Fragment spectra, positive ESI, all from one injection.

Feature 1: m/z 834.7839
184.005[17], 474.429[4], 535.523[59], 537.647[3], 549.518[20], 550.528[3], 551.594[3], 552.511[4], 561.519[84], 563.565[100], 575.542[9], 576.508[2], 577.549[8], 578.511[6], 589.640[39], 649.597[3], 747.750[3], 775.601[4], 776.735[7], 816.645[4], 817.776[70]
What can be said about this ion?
Tentative composition C53H104NO5+. Retention 4184 s.

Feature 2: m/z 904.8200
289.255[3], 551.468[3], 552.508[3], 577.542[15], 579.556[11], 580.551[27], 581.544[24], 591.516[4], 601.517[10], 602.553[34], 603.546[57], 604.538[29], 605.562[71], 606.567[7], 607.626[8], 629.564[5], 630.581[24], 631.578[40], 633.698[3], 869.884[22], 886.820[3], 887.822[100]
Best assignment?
Tentative composition C57H108NO6+. The selected precursor is its M+2 isotope peak. Retention 4185 s.

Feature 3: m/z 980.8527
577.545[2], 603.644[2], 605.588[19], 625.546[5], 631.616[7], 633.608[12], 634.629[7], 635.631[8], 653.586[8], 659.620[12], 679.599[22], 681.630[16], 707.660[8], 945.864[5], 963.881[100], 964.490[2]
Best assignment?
Tentative composition C63H114NO6+. A better scan would help confirm this. Much of the strong signal is not assigned to this ion. Retention 4188 s.

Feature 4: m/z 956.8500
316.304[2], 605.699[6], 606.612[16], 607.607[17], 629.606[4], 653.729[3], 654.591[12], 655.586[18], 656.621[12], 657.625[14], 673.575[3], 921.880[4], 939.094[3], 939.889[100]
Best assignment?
Tentative composition C61H112NO6+. The selected precursor is its M+2 isotope peak. Retention 4190 s.

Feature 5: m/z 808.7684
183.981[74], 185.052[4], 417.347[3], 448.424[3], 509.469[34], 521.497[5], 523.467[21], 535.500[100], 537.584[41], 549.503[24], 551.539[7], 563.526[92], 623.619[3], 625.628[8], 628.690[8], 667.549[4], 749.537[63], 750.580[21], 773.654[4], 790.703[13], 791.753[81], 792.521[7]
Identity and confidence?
Tentative composition C51H102NO5+. Retention 4191 s.

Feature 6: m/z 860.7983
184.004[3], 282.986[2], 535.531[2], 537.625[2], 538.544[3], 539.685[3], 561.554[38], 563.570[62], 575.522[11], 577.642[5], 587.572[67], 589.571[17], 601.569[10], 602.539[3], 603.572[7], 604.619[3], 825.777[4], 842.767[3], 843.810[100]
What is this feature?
Tentative composition C55H106NO5+. A better scan would help confirm this. Retention 4194 s.

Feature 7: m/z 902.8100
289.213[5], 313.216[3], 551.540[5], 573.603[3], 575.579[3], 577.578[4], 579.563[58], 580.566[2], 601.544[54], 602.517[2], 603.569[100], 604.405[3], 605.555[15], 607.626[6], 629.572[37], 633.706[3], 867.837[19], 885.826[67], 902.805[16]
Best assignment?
The ion is C57H108NO6+. A better scan would help confirm this. Retention 4199 s.

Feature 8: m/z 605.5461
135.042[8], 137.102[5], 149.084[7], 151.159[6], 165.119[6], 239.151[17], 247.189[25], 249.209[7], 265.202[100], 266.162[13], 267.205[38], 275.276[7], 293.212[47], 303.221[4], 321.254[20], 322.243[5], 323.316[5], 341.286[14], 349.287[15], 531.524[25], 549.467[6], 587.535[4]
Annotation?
Tentative composition C39H73O4+. A better scan would help confirm this. Retention 4202 s.

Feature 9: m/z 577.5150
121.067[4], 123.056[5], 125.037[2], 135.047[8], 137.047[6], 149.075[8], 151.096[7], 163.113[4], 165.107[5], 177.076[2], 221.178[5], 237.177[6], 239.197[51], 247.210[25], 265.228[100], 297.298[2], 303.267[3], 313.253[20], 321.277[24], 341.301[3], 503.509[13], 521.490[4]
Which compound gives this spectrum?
Tentative composition C37H69O4+. Retention 4203 s.

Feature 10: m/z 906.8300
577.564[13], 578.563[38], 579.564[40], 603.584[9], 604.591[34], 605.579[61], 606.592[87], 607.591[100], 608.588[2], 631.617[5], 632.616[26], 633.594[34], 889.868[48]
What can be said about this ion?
Tentative composition C57H110NO6+. The selected precursor is its M+2 isotope peak. Retention 4205 s.

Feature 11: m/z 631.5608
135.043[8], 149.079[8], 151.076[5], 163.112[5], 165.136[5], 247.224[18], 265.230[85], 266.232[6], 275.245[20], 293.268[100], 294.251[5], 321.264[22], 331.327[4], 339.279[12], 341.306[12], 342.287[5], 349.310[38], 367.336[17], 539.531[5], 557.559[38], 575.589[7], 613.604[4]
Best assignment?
The ion is C41H75O4+. A better scan would help confirm this. Retention 4206 s.

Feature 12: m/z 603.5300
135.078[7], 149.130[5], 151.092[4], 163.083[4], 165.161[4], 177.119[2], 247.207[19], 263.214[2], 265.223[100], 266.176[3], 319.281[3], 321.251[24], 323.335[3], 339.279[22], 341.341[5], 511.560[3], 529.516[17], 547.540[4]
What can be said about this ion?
Tentative composition C39H71O4+. Retention 4207 s.

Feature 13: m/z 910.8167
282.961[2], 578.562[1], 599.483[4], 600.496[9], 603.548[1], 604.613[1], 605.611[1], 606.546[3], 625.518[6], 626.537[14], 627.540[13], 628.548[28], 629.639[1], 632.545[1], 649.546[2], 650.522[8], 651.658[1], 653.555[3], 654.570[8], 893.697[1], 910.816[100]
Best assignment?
Tentative composition C59H108NO5+. A better scan would help confirm this. Retention 4209 s.

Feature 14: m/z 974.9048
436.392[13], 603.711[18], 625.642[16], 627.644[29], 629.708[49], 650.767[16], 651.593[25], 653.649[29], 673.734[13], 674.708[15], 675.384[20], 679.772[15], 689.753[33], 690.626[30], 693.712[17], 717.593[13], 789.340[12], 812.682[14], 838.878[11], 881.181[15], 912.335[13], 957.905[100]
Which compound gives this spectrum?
Tentative composition C62H120NO6+. Retention 4215 s.

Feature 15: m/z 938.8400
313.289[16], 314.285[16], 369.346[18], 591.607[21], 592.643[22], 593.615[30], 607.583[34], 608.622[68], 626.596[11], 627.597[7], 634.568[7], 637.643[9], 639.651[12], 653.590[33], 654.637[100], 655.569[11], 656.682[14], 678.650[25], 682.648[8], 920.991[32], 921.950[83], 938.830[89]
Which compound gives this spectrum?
Tentative composition C61H110NO5+. The selected precursor is its M+2 isotope peak. Retention 4217 s.

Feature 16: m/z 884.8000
184.042[7], 283.043[12], 537.545[75], 563.536[7] C37H71O3+, 565.650[11], 573.531[11], 574.554[20], 578.582[8] C38H76NO2+, 599.522[45] C39H69NO3+•, 600.534[64], 601.589[38] C41H77O2+, 602.605[42], 603.673[13], 605.654[7] C42H85O+, 606.708[6], 611.560[20] C41H73NO2+•, 625.543[19], 627.566[100] C42H75O3+, 628.575[89] C42H76O3+•, 629.583[20] C42H77O3+, 656.640[5], 867.764[90]
Which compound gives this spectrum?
Tentative composition C57H106NO5+. (p = 0.78). Retention 4218 s.

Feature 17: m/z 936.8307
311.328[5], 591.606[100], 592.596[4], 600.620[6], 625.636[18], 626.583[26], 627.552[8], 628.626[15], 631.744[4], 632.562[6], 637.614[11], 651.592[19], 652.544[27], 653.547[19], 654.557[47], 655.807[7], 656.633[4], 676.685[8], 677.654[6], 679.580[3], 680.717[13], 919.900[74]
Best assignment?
Tentative composition C61H110NO5+. Retention 4222 s.

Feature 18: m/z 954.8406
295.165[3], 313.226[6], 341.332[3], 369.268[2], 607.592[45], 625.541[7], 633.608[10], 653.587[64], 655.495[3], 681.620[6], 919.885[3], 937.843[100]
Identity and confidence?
The ion is C61H112NO6+. A better scan would help confirm this. Retention 4223 s.

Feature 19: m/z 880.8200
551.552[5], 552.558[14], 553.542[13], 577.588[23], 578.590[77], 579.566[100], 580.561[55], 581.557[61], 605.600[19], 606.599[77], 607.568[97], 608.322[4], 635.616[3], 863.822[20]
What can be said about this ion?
Tentative composition C55H108NO6+. The selected precursor is its M+2 isotope peak. Retention 4224 s.

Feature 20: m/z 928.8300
269.158[4], 287.164[10] C21H21N+•, 341.258[4], 579.605[3], 607.577[100] C43H75O+, 627.553[42] C38H75O6+, 655.660[3], 911.808[54]
Annotation?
Tentative composition C59H110NO6+. Retention 4225 s.

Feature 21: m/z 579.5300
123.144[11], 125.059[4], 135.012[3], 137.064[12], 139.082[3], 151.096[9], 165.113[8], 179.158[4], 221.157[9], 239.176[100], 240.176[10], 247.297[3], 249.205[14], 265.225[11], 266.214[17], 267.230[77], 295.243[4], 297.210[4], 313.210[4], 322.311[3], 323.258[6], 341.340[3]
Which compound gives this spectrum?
The ion is C37H71O4+. A better scan would help confirm this. Retention 4230 s.

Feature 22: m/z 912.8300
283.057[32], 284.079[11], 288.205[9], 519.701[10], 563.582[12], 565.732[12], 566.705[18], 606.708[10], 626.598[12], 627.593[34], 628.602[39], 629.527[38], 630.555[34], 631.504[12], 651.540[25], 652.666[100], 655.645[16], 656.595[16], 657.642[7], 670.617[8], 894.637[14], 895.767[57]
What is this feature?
Tentative composition C59H110NO5+. A better scan would help confirm this. Retention 4232 s.

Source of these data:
Organism or sample type: Homo sapiens
MS platform: LTQ Orbitrap Velos
Preparation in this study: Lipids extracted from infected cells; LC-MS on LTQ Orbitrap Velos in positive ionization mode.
Run details: strain: 2B4; dose: MOI 5; material: cells; treatment: icSARS-CoV infection; time: 12 h post-infection; method: lipidomics, positive ionization, LTQ Orbitrap Velos
Data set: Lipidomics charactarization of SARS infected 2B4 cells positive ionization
